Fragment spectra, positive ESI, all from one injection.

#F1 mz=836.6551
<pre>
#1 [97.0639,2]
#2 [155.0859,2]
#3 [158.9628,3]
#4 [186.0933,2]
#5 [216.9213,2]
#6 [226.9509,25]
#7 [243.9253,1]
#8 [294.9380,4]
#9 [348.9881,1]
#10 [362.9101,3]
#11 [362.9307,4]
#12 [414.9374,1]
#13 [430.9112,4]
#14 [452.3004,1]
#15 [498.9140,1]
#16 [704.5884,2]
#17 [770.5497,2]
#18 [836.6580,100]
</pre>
Best ion formula, uncertain: C49H91NO7P+. A better scan would help confirm this. RT 10.4 min.

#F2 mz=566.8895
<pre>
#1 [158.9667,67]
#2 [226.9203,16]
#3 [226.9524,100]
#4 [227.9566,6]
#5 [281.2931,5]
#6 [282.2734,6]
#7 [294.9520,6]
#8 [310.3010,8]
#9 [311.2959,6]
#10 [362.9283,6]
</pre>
Likely inorganic or metal-containing ion. Confidence 0.80. RT 10.7 min.

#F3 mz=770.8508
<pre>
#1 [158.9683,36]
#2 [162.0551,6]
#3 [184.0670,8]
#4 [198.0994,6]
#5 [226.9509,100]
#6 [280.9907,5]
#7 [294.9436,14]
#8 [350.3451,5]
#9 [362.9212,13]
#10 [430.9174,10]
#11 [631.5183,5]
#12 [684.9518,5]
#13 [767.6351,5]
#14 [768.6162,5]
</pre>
Likely salt cluster ion: C11H7O18F6Na10+. Confidence 0.90. RT 11.1 min.

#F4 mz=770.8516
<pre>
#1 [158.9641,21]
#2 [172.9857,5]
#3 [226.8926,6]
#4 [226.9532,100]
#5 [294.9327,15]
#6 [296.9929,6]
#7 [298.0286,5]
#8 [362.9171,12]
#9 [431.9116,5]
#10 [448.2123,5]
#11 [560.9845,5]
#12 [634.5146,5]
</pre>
Likely salt cluster ion: C11H7O18F6Na10+. Confidence 0.90. RT 11.1 min.

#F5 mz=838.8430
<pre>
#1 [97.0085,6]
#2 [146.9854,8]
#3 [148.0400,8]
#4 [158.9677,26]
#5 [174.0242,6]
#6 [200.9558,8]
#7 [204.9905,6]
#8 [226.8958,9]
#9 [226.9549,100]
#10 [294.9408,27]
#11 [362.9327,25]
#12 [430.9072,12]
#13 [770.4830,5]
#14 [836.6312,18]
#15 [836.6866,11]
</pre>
Likely salt cluster ion: C12H8O20F6Na11+. A better scan would help confirm this. Confidence 0.87. RT 11.2 min.

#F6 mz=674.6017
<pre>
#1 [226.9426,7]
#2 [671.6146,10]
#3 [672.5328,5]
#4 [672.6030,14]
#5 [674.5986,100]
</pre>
Likely inorganic or metal-containing ion. A better scan would help confirm this. Confidence 0.61. RT 11.3 min.

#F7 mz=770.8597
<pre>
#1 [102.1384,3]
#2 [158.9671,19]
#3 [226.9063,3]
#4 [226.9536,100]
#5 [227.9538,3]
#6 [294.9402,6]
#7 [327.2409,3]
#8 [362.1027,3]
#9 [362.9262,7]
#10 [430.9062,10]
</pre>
Likely salt cluster ion: C11H7O18F6Na10+. Confidence 0.90. RT 11.7 min.

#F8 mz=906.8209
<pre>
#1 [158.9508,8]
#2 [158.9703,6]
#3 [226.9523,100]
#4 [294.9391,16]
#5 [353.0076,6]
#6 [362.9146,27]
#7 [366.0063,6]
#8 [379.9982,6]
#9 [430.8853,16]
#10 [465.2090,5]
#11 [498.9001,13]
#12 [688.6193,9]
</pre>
Likely salt cluster ion: C13H13O26Na14+. A better scan would help confirm this. Confidence 0.88. RT 11.9 min.

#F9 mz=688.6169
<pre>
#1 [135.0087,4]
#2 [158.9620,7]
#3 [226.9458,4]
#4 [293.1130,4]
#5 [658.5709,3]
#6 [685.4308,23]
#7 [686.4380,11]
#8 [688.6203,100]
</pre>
Best ion formula, uncertain: C42H83NNaO4+. Another ion of the same compound would help confirm this. RT 12.0 min.

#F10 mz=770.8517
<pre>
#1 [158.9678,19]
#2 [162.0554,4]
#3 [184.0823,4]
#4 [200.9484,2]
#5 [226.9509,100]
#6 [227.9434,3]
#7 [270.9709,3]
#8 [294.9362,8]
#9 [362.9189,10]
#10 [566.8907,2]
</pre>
Likely salt cluster ion: C11H7O18F6Na10+. Confidence 0.90. RT 12.1 min.

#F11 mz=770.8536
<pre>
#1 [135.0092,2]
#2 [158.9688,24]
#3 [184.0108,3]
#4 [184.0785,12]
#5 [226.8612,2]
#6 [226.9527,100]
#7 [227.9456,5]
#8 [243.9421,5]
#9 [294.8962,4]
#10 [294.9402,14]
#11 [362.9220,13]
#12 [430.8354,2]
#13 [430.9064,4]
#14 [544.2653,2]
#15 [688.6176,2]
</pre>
Likely salt cluster ion: C11H7O18F6Na10+. Confidence 0.90. RT 12.1 min.

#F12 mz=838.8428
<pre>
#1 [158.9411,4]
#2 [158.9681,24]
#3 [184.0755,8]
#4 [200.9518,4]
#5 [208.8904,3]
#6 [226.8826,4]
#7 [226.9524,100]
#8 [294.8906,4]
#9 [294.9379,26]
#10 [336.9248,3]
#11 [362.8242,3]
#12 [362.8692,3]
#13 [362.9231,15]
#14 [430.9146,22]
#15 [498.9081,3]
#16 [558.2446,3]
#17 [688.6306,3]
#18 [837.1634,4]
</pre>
Likely salt cluster ion: C12H8O20F6Na11+. Confidence 0.89. RT 12.1 min.

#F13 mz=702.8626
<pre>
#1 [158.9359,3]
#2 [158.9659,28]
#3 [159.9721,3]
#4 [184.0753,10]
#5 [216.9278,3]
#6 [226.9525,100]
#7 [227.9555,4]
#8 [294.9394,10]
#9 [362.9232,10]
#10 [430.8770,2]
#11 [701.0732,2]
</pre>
Likely salt cluster ion: C7H14O21P2Na9+. A better scan would help confirm this. Confidence 0.71. RT 12.2 min.

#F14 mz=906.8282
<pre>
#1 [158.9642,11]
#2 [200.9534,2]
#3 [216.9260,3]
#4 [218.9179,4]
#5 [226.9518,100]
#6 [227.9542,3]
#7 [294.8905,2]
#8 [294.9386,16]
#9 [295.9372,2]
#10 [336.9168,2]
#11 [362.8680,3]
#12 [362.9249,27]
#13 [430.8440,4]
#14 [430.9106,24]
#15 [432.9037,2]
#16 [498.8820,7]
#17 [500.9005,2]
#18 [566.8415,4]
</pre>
Likely salt cluster ion: C13H13O26Na14+. Confidence 0.90. RT 12.2 min.

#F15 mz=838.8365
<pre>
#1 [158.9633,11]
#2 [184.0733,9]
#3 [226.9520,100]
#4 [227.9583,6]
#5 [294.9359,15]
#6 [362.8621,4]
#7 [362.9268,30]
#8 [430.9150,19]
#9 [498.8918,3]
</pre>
Likely salt cluster ion: C12H8O20F6Na11+. Confidence 0.89. RT 12.2 min.

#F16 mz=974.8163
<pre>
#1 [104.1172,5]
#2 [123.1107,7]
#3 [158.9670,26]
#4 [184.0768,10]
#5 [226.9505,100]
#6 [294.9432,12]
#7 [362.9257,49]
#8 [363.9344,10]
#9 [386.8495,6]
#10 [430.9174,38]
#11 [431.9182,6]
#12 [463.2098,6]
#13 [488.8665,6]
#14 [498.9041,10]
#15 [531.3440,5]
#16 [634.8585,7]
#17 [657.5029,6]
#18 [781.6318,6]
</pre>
Likely salt cluster ion: C14H10O24F6Na13+. Confidence 0.88. RT 12.3 min.

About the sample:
Source given for the study: animalia
Acquired on: maXis
Preparation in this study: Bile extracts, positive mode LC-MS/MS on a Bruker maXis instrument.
Method: positive mode LC-MS/MS, maXis
Material: bile
Data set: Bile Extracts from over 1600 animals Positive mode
